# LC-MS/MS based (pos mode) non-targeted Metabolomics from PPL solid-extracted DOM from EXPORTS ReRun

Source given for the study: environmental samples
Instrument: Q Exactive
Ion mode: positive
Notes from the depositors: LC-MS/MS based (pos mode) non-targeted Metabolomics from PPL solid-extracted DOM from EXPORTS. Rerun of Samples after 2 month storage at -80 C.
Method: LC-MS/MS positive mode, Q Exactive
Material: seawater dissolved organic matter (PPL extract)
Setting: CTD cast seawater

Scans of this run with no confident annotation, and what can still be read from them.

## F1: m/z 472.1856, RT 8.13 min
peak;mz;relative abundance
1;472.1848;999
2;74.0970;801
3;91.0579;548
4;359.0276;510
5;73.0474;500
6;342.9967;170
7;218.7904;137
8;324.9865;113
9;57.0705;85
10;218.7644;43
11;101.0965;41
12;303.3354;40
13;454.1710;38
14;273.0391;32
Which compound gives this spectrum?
Likely metal adduct ion. Estimated probability 0.95.

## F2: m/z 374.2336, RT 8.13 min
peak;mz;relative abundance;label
1;374.2344;999;precursor
2;160.9881;532;C3H6NaO4S+
3;74.0970;312;C4H12N+
4;57.0706;41;C4H9+
5;154.0868;38;C8H12NO2+
6;214.2539;33;C14H32N+
7;356.1832;26;
8;139.9590;23;
Annotation?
[M+Na]+ of C17H37NO4S; a weak lead is dodecyl-(2-hydroxy-3-sulfopropyl)-dimethylazanium, CCCCCCCCCCCC[N+](C)(C)CC(O)CS(=O)(=O)[O-] or something close to it. Estimated probability 0.68.
Chance of each structure for C17H37NO4S [M+Na]+: dodecyl-(2-hydroxy-3-sulfopropyl)-dimethylazanium, CCCCCCCCCCCC[N+](C)(C)CC(O)CS(=O)(=O)[O-] 0.68 | something else 0.32

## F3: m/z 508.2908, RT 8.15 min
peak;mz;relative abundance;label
1;74.0970;999;C4H12N+
2;218.2487;152;
3;57.0706;106;C4H9+
4;218.2259;54;
5;62.0799;26;
What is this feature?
Tentative composition C27H42NO8+. Estimated probability 0.62.

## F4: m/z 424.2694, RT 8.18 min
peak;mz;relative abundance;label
1;74.0971;999;C4H12N+
2;219.1555;113;
3;57.0706;103;C4H9+
4;219.1818;79;
5;303.3250;47;
6;216.2715;34;
7;241.7443;34;
Best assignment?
Tentative composition C23H38NO6+. Estimated probability 0.57.

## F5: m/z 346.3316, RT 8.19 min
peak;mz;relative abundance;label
1;346.3317;999;precursor
2;284.2949;619;C18H38NO+ (C2H6O2 lost)
3;88.0762;230;C4H10NO+
4;102.0917;123;C5H12NO+
5;74.0971;109;C4H12N+
6;70.0659;89;C4H8N+
7;328.3215;64;C20H42NO2+ (H2O lost)
8;57.0705;64;C4H9+
9;218.9023;52;
10;284.3294;37;
11;218.9283;34;
12;284.2598;32;C17H34NO2+ (C3H10O lost)
13;58.0656;24;
14;303.3219;23;
Identity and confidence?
[M+H]+ of C20H43NO3; a weak lead is 2-[2-(2-hydroxyethoxy)ethyl-tetradecylamino]ethanol, CCCCCCCCCCCCCCN(CCO)CCOCCO or something close to it. Estimated probability 0.52.
Chance of each structure for C20H43NO3 [M+H]+: 2-[2-(2-hydroxyethoxy)ethyl-tetradecylamino]ethanol, CCCCCCCCCCCCCCN(CCO)CCOCCO 0.52 | something else 0.48

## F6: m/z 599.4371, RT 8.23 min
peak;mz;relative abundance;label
1;59.0498;999;C3H7O+
2;117.0910;200;C6H13O2+
3;74.0971;179;
4;223.1156;69;
5;57.0342;47;C3H5O+
6;53.0299;32;
7;311.7886;29;
8;391.8621;29;
9;106.0964;28;
10;278.9129;27;
Annotation?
[M+H]+ of C30H62O11; probably PPG (10), CC(O)COC(C)COC(C)COC(C)COC(C)COC(C)COC(C)COC(C)COC(C)COC(C)CO or a near isomer. Likely class: Organooxygen compounds. Estimated probability 0.85.
Chance of each structure for C30H62O11 [M+H]+: PPG (10), CC(O)COC(C)COC(C)COC(C)COC(C)COC(C)COC(C)COC(C)COC(C)COC(C)CO 0.45 | CC(O)COC(C)COC(C)COC(C)COC(C)COCC(C)OCC(C)OCC(C)OCC(C)OCC(C)O 0.11 | something else 0.44

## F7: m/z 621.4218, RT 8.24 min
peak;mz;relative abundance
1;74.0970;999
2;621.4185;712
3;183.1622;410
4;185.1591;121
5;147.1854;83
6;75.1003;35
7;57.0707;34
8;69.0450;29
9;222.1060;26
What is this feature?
By mass alone: 74.0970 C4H12N+. Ranked ion formulas (unconfirmed): C33H57N4O7+ 0.08. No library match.

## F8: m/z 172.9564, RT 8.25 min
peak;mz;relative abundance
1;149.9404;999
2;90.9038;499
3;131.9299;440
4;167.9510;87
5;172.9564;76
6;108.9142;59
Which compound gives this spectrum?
Likely inorganic or metal-containing ion. Estimated probability 0.80.

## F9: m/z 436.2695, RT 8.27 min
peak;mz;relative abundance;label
1;74.0970;999;C4H12N+
2;57.0705;126;C4H9+
3;219.1428;112;
4;84.9720;43;
5;391.1990;36;
Identity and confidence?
Tentative composition C24H38NO6+. This ion alone may not settle the call. Estimated probability 0.59.

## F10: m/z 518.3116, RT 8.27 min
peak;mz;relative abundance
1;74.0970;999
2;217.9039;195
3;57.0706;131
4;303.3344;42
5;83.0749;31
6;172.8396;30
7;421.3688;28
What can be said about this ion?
By mass alone: 74.0970 C4H12N+. Ranked ion formulas (unconfirmed): C29H44NO7+ 0.16. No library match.

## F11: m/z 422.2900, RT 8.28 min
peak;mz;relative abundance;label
1;74.0970;999;C4H12N+
2;57.0705;110;C4H9+
3;303.3340;44;
4;207.8066;25;
5;154.8255;24;
6;78.0337;24;
Which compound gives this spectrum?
Tentative composition C24H40NO5+. A better scan would help confirm this. Estimated probability 0.75.

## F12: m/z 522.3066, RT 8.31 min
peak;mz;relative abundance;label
1;74.0971;999;C4H12N+
2;57.0706;111;C4H9+
3;303.3225;31;
4;445.2465;30;
What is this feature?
Tentative composition C28H44NO8+. Estimated probability 0.53.

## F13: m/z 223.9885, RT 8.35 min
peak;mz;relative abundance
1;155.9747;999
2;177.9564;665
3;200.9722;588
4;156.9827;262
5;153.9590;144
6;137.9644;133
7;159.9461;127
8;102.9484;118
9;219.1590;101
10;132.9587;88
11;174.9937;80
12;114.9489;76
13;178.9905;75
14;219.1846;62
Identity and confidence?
Likely inorganic or metal-containing ion. Estimated probability 0.80.

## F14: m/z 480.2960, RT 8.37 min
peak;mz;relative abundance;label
1;74.0970;999;C4H12N+
2;220.2062;119;C15H26N+
3;57.0705;100;C4H9+
4;406.3350;42;
5;220.8640;34;
6;303.3263;33;
7;257.0021;32;
8;80.9489;27;
9;117.8859;27;
10;75.9624;26;
Identity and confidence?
Tentative composition C26H42NO7+. A better scan would help confirm this. Estimated probability 0.71.

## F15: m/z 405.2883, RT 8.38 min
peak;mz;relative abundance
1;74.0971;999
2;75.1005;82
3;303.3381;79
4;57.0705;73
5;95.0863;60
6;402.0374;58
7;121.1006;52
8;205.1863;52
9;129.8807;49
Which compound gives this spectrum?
By mass alone: 95.0863 C7H11+, 74.0971 C4H12N+. Formula: undetermined. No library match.

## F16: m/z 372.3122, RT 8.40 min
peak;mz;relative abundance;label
1;74.0970;999;C4H12N+
2;57.0705;104;C4H9+
3;110.9334;34;
Which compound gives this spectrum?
Tentative composition C21H42NO4+. A better scan would help confirm this. Estimated probability 0.88.

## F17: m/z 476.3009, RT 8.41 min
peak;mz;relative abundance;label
1;74.0971;999;C4H12N+
2;57.0705;122;C4H9+
3;304.9766;36;
4;67.9363;35;
5;67.9624;29;
What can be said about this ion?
Tentative composition C27H42NO6+. A better scan would help confirm this. Estimated probability 0.79.

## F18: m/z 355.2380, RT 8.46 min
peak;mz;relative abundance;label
1;74.0970;999;C4H12N+
2;308.9013;190;
3;195.0795;143;
4;212.1070;96;C14H14NO+
5;167.0855;92;C13H11+
6;57.0705;83;C4H9+
7;218.8682;79;
8;258.8621;64;
9;337.1776;52;
10;223.1109;47;
11;83.0496;41;C5H7O+
12;61.9818;39;
Which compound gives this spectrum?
Composition C22H31N2O2+; not identified further. A better scan would help confirm this. Estimated probability 0.96.

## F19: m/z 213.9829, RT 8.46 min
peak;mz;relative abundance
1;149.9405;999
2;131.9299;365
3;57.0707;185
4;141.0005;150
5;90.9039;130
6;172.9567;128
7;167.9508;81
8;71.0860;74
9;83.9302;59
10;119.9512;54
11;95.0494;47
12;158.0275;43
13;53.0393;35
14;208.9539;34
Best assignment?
Likely inorganic or metal-containing ion. A better scan would help confirm this. Estimated probability 0.78.

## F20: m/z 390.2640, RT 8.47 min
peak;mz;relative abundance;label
1;74.0970;999;C4H12N+
2;217.8838;150;
3;57.0707;131;C4H9+
4;217.9094;87;
5;303.3424;64;
6;55.9881;37;
7;126.0378;35;
What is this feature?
Tentative composition C23H36NO4+. Estimated probability 0.77.

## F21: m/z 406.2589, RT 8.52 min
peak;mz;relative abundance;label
1;74.0970;999;C4H12N+
2;57.0705;114;C4H9+
3;303.3413;50;
4;303.3044;40;
5;75.1002;40;
6;299.9971;37;
7;149.0233;35;
8;271.2340;32;
9;295.3566;29;
10;69.0699;29;
Best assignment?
Tentative composition C23H36NO5+. A better scan would help confirm this. Estimated probability 0.83.

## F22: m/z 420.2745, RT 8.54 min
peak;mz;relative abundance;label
1;74.0971;999;C4H12N+
2;219.8445;128;
3;57.0706;120;C4H9+
4;219.8679;60;
5;85.1016;46;C6H13+
6;386.3095;40;
7;198.2481;39;
8;267.1217;38;
9;137.1550;37;
10;319.7872;35;
11;123.9794;34;
12;64.0306;32;
What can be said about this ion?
Tentative composition C24H38NO5+. A better scan would help confirm this. Estimated probability 0.72.

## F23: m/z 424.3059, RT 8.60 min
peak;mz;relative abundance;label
1;74.0971;999;C4H12N+
2;57.0707;124;C4H9+
3;221.7698;106;
4;287.1996;58;
5;167.1068;51;C10H15O2+
6;83.0502;43;C5H7O+
7;273.1467;39;
8;178.8076;39;
9;259.7656;38;
10;201.9313;37;
Which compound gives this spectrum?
Tentative composition C24H42NO5+. Estimated probability 0.68.

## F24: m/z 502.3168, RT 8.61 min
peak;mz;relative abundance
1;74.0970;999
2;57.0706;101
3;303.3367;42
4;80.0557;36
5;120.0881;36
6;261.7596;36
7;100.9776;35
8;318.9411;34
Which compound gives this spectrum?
By mass alone: 74.0970 C4H12N+. Ranked ion formulas (unconfirmed): C29H44NO6+ 0.29. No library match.

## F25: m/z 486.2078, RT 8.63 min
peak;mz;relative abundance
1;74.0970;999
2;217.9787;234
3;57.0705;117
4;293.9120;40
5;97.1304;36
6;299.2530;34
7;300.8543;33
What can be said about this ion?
By mass alone: 74.0970 C4H12N+, 57.0705 C4H9+. Ranked ion formulas (unconfirmed): C17H38NNaO11P+ 0.34. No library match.

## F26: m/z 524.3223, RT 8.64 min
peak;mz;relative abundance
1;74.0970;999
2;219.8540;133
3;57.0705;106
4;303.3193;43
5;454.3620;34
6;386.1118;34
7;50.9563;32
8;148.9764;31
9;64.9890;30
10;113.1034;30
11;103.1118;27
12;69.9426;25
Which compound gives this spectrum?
By mass alone: 74.0970 C4H12N+, 57.0705 C4H9+. Ranked ion formulas (unconfirmed): C28H46NO8+ 0.39. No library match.

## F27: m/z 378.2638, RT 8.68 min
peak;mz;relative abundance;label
1;74.0970;999;C4H12N+
2;217.0240;303;
3;216.9979;123;
4;303.3257;96;
5;57.0705;56;C4H9+
6;140.0363;51;
7;218.9250;46;
8;266.9360;44;
9;108.9303;43;
What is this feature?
Tentative composition C22H36NO4+. A better scan would help confirm this. Estimated probability 0.89.
Chance of each structure for C22H35NO4 [M+H]+: 4-[11-(butylamino)-11-oxoundecoxy]benzoic acid, CCCCNC(=O)CCCCCCCCCCOc1ccc(C(=O)O)cc1 0.31 | something else 0.69

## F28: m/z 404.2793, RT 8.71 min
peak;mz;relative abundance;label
1;74.0970;999;C4H12N+
2;140.0377;168;
3;219.1428;139;
4;57.0704;82;C4H9+
5;75.1003;48;
6;303.3373;38;
7;164.1857;36;
8;92.0352;35;
Identity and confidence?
Tentative composition C24H38NO4+. This ion alone may not settle the call. Estimated probability 0.84.

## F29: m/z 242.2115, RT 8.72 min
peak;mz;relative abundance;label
1;242.2114;999;precursor
2;95.0860;582;C7H11+
3;71.0499;420;C4H7O+
4;210.1853;412;C13H24NO+ (CH4O lost)
5;81.0704;344;C6H9+
6;83.0860;323;C6H11+
7;109.1016;280;C8H13+
8;69.0704;217;C5H9+
9;67.0551;197;C5H7+
10;55.0548;194;C4H7+
11;175.1481;173;C13H19+ (CH9NO2 lost)
12;119.0856;136;C9H11+
13;93.0703;125;C7H9+
14;225.1847;122;C14H25O2+ (NH3 lost)
What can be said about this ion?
[M+H]+ of C14H27NO2; a weak lead is methyl (Z)-13-aminotridec-8-enoate, COC(=O)CCCCCCC=CCCCCN or something close to it. Estimated probability 0.52.
Chance of each structure for C14H27NO2 [M+H]+: methyl (Z)-13-aminotridec-8-enoate, COC(=O)CCCCCCC=CCCCCN 0.52 | something else 0.48
